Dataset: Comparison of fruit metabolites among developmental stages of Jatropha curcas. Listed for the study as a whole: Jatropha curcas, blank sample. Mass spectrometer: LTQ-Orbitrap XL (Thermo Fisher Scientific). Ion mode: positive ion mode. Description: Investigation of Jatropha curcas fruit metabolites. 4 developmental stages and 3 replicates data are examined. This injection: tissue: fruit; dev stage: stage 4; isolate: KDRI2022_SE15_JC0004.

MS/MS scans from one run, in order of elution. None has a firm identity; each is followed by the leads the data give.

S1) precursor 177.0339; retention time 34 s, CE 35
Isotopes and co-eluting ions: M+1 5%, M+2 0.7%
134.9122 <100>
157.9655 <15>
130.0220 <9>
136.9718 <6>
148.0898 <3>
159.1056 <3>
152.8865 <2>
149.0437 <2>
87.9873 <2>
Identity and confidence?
Reads as inorganic or metal-containing ion. This scan alone may not settle the call. Estimated probability 0.78.

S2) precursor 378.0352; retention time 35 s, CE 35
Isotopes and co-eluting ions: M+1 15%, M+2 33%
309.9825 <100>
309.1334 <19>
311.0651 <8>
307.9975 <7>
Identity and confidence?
Reads as inorganic or metal-containing ion. This scan alone may not settle the call. Estimated probability 0.78.

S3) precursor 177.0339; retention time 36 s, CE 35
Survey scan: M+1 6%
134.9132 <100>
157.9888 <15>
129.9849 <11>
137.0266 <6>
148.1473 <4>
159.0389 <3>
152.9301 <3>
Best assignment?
Reads as inorganic or metal-containing ion. This scan alone may not settle the call. Estimated probability 0.78.

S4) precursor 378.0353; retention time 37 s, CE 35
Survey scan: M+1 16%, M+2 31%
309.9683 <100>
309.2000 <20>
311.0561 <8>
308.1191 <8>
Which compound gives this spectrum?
Reads as inorganic or metal-containing ion. This scan alone may not settle the call. Estimated probability 0.78.

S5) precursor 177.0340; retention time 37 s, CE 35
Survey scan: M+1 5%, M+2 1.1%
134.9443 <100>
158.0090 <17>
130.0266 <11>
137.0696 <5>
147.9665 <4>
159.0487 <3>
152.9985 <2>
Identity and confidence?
Reads as inorganic or metal-containing ion. This scan alone may not settle the call. Estimated probability 0.78.

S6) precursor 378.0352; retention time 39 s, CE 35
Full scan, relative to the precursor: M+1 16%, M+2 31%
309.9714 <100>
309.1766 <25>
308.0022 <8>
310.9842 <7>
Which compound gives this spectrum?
Reads as inorganic or metal-containing ion. This scan alone may not settle the call. Estimated probability 0.78.

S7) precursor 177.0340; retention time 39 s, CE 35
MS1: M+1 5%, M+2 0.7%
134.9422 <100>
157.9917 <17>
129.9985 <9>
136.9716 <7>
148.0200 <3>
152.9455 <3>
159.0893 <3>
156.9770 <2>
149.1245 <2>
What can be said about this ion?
Reads as inorganic or metal-containing ion. Estimated probability 0.80.

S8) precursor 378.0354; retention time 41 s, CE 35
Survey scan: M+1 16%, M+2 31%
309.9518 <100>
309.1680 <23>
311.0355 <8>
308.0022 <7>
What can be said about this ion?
Reads as inorganic or metal-containing ion. This scan alone may not settle the call. Estimated probability 0.78.
